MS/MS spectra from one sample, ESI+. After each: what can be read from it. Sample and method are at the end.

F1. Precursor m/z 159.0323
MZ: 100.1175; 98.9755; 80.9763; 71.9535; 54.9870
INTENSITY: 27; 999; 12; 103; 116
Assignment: Likely inorganic or metal-containing ion. Estimated probability 0.80. Retention 1.1 min.

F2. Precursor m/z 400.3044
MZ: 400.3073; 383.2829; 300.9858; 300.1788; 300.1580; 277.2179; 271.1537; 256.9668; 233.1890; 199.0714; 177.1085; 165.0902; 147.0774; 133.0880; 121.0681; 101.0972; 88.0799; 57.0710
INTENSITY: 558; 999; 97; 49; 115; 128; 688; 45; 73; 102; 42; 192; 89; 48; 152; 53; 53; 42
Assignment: Ion formula probably C22H42NO5+. This scan alone may not settle the call. Retention 1.3 min.

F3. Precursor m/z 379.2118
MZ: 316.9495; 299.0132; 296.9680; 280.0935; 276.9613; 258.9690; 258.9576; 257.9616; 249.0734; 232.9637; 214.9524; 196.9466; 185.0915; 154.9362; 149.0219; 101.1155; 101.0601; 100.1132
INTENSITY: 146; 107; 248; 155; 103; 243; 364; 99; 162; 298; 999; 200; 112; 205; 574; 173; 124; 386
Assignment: Low-mass fragments fit 101.0601 C5H9O2+, 100.1132 C6H14N+. Retention 1.2 min.

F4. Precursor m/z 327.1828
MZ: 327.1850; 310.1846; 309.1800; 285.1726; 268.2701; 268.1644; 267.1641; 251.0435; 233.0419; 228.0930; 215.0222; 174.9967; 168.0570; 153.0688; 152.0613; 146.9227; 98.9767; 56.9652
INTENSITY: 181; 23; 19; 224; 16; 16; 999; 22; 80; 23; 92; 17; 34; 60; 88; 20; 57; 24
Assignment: Ranked ion formulas (unconfirmed): C16H28N2O3P+ (39% of fragment height). Losses from the precursor: C2H2O to 285.1726. Retention 1.5 min.

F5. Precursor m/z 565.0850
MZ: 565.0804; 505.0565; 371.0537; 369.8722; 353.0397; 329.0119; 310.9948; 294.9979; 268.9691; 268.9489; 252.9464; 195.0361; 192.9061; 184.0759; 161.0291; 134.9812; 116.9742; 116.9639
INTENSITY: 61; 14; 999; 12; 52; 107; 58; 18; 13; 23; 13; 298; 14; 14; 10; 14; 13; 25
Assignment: Ranked ion formulas (unconfirmed): C19H28NaO14P2+ (94% of fragment height). Retention 1.3 min.

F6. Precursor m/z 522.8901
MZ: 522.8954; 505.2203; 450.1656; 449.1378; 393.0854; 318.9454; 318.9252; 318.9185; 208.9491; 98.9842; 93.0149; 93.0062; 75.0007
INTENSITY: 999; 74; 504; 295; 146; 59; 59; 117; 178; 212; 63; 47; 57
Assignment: Likely inorganic or metal-containing ion. This scan alone may not settle the call. Estimated probability 0.75. Retention 1.1 min.

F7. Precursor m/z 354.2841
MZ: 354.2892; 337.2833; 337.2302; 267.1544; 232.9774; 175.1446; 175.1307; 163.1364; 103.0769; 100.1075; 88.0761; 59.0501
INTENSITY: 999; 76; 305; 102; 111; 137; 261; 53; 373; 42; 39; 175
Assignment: Low-mass fragments fit 88.0761 C4H10NO+, 59.0501 C3H7O+. Retention 1.2 min.

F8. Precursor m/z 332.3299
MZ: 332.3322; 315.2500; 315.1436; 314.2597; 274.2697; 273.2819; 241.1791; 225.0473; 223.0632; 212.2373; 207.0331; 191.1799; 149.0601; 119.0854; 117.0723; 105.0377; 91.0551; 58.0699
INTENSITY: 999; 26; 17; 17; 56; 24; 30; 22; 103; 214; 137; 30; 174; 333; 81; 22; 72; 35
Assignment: Tentatively dodecyl-[(4-ethylphenyl)methyl]-dimethylazanium, CCCCCCCCCCCC[N+](C)(C)Cc1ccc(CC)cc1 or a related isomer (C23H42N, [M]+). Estimated probability 0.57. Retention 1.3 min.
Chance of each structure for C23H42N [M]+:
57% dodecyl-[(4-ethylphenyl)methyl]-dimethylazanium, CCCCCCCCCCCC[N+](C)(C)Cc1ccc(CC)cc1
43% none of these
Peaks:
91.0551 C7H7+
119.0854 C9H11+
191.1799 C14H23+
212.2373 C14H30N+
332.3322 precursor

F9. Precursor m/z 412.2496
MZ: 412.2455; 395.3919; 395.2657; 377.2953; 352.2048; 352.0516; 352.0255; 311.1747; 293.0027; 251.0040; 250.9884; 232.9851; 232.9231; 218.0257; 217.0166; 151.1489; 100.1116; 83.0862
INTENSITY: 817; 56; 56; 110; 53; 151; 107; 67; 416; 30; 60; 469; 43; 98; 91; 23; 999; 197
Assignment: Low-mass fragments fit 100.1116 C6H14N+, 83.0862 C6H11+. Retention 1.1 min.

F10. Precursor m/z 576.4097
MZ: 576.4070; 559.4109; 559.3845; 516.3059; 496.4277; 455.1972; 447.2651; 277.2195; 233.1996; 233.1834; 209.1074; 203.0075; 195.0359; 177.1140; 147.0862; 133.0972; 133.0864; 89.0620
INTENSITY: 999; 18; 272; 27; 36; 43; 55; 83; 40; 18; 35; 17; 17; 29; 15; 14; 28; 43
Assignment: Losses from the precursor: NH3 to 559.3845. Low-mass fragments fit 133.0972 C5H13N2O2+, 133.0864 C6H13O3+. Retention 1.3 min.

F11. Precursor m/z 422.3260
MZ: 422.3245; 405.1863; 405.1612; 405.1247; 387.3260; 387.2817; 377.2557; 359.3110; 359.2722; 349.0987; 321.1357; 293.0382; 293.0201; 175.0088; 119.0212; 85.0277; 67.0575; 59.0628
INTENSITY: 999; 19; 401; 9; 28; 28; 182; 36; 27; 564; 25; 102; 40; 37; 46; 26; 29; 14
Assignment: Ion formula probably C25H44NO4+. This scan alone may not settle the call. Retention 1.1 min.

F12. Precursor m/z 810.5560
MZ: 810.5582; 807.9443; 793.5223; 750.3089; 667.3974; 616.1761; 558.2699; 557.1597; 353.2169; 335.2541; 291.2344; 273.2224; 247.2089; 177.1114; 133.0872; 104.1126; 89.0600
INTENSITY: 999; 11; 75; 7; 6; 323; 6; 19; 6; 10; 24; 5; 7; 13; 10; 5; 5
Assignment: C41H80NO14+; most likely C41H76O14 as [M+NH4]+. No structure assigned. Retention 1.3 min.

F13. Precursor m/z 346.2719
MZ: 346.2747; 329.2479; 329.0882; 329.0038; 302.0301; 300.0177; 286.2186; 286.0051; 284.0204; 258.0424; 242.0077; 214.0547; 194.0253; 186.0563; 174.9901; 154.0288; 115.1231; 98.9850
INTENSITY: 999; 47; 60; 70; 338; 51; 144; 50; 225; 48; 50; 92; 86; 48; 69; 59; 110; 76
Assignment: Ion formula probably C22H36NO2+. This scan alone may not settle the call. Retention 1.8 min.

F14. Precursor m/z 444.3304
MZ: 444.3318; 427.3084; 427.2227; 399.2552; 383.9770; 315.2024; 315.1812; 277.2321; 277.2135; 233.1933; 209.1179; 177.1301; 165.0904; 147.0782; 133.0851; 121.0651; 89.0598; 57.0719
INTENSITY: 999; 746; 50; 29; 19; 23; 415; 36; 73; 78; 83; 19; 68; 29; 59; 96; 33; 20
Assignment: [M+NH4]+ of C24H42O6, probably CC(C)(C)CC(C)(C)c1ccc(OCCOCCOCCOCCOCCO)cc1. Likely class: Benzene and substituted derivatives. Estimated probability 0.73. Retention 1.3 min.
Chance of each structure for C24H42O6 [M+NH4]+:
73% CC(C)(C)CC(C)(C)c1ccc(OCCOCCOCCOCCOCCO)cc1
5% CCCCCC(C)(C)c1ccc(OCCOCCOCCOCCOCCO)cc1
22% none of these
Peaks:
121.0651 C8H9O+
165.0904 C10H13O2+
209.1179 C12H17O3+
315.1812 C16H27O6+ (*c1ccc(OCCOCCOCCOCCOCCO)cc1)
427.3084 C24H43O6+ (loss of NH3)
444.3318 precursor

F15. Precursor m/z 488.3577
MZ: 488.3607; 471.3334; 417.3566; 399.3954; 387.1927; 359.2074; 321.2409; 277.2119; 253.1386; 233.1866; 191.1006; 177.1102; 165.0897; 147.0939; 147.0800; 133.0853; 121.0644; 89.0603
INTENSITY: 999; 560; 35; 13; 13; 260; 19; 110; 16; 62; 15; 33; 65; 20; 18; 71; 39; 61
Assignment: [M+NH4]+ of C26H46O7, probably CC(C)(C)CC(C)(C)c1ccc(OCCOCCOCCOCCOCCOCCO)cc1. Likely class: Benzene and substituted derivatives. Estimated probability 0.77. Retention 1.2 min.
Chance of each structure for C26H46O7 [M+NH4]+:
77% CC(C)(C)CC(C)(C)c1ccc(OCCOCCOCCOCCOCCOCCO)cc1
23% none of these
Peaks:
121.0644 C8H9O+
359.2074 C18H31O7+ (*c1ccc(OCCOCCOCCOCCOCCOCCO)cc1)
417.3566 C24H49O5+ (loss of C2HNO2)
471.3334 C26H47O7+ (loss of NH3)
488.3607 precursor

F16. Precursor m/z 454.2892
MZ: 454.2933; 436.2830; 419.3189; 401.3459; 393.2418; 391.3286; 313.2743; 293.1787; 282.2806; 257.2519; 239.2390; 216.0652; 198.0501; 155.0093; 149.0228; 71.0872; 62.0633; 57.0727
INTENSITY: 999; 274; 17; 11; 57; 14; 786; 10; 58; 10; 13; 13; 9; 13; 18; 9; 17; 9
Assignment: Tentatively the lipid LPE 16:0 (C21H44NO7P, [M+H]+). Estimated probability 0.60. Retention 1.7 min.
Peaks:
282.2806 C18H36NO+
313.2743 C19H37O3+
393.2418 C19H38O6P+ (loss of C2H7NO)
436.2830 C21H43NO6P+ (loss of H2O)
454.2933 precursor

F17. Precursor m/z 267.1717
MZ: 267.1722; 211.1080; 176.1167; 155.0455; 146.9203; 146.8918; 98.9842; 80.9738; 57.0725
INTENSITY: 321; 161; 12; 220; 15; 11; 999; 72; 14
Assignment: [M+H]+ of C12H27O4P, probably Tributyl phosphate, CCCCOP(=O)(OCCCC)OCCCC. Likely class: Organic phosphoric acids and derivatives. This scan alone may not settle the call. Estimated probability 0.70. Retention 1.2 min.
Chance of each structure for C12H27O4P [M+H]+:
70% Tributyl phosphate, CCCCOP(=O)(OCCCC)OCCCC
5% Triisobutyl phosphate, CC(C)COP(=O)(OCC(C)C)OCC(C)C
25% none of these
Peaks:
80.9738 H2O3P+
98.9842 H4O4P+
267.1722 precursor

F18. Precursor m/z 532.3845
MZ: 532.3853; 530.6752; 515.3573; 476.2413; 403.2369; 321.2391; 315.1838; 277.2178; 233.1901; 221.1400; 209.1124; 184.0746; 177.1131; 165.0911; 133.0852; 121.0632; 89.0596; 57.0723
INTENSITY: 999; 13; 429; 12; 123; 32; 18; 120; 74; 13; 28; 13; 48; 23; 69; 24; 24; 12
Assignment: [M+NH4]+ of C28H50O8; best candidate, uncertain: CC(C)(C)CC(C)(C)c1ccc(OCCOCCOCCOCCOCCOCCOCCO)cc1. Likely class: Benzene and substituted derivatives. This scan alone may not settle the call. Estimated probability 0.64. Retention 1.2 min.
Chance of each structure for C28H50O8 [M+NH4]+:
64% CC(C)(C)CC(C)(C)c1ccc(OCCOCCOCCOCCOCCOCCOCCO)cc1
4% CCCCCC(C)(C)c1ccc(OCCOCCOCCOCCOCCOCCOCCO)cc1
32% none of these
Peaks:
165.0911 C10H13O2+
233.1901 C16H25O+
277.2178 C18H29O2+
515.3573 C28H51O8+ (loss of NH3)
532.3853 precursor

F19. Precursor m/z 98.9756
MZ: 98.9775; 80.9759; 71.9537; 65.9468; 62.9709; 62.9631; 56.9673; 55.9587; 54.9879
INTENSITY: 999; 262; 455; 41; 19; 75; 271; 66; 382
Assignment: Likely inorganic or metal-containing ion. Estimated probability 0.80. Retention 1.2 min.

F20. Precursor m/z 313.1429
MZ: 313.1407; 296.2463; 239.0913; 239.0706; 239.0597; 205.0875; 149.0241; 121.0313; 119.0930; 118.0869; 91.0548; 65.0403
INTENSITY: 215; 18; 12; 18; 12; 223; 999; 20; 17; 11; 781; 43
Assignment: Likely Benzyl butyl phthalate, CCCCOC(=O)c1ccccc1C(=O)OCc1ccccc1 or a close isomer (C19H20O4, [M+H]+). Likely class: Benzene and substituted derivatives. Estimated probability 0.81. Retention 1.1 min.
Chance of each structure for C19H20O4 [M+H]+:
46% Benzyl butyl phthalate, CCCCOC(=O)c1ccccc1C(=O)OCc1ccccc1
54% none of these
Peaks:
91.0548 C7H7+
149.0241 C8H5O3+
205.0875 C12H13O3+
313.1407 precursor

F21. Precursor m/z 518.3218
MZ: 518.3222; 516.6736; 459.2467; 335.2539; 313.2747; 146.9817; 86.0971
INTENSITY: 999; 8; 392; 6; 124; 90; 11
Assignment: Tentatively the lipid LPC 16:0 (C24H50NO7P, [M+Na]+). Estimated probability 0.63. Retention 1.5 min.
Peaks:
146.9817 C2H5NaO4P+
313.2747 C19H37O3+
459.2467 C21H41NaO7P+ (loss of C3H9N)
518.3222 precursor

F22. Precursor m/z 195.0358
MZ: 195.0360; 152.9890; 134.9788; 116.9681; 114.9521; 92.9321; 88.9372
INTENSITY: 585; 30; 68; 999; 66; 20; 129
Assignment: Likely inorganic or metal-containing ion. Estimated probability 0.80. Retention 1.1 min.

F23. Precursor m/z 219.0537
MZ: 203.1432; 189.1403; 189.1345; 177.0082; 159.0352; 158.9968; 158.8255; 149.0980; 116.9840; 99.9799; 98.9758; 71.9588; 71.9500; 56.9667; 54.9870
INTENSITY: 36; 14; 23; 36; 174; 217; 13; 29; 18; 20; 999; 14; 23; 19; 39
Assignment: Likely metal adduct ion. Estimated probability 0.60. Retention 1.2 min.

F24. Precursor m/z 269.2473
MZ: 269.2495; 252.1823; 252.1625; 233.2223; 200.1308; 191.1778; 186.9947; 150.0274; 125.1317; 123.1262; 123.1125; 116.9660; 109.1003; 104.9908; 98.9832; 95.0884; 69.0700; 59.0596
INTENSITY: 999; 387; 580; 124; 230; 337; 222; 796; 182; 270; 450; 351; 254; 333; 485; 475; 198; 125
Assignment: Ion formula probably C17H33O2+. This scan alone may not settle the call. Much of the strong signal is not assigned to this ion. Retention 1.1 min.

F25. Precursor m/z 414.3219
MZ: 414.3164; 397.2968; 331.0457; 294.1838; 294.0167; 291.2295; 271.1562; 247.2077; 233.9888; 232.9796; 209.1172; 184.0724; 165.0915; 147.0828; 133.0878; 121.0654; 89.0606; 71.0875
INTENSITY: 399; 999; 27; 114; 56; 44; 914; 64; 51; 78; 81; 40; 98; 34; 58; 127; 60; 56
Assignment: C23H44NO5+; most likely C23H40O5 as [M+NH4]+. No structure assigned. This scan alone may not settle the call. Estimated probability 0.88. Retention 1.6 min.
Chance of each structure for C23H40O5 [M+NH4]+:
33% CCCCCCC(C)(C)c1ccc(OCCOCCOCCOCCO)cc1
8% nonoxynol 4, CCCCCCCCCc1ccc(OCCOCCOCCOCCO)cc1
59% none of these
Peaks:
121.0654 C8H9O+
165.0915 C10H13O2+
209.1172 C12H17O3+
397.2968 C23H41O5+ (loss of NH3)

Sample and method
Organism: Homo sapiens
Sample: clinical group: healthy control; method: positive mode QTOF; material: fasted plasma
Data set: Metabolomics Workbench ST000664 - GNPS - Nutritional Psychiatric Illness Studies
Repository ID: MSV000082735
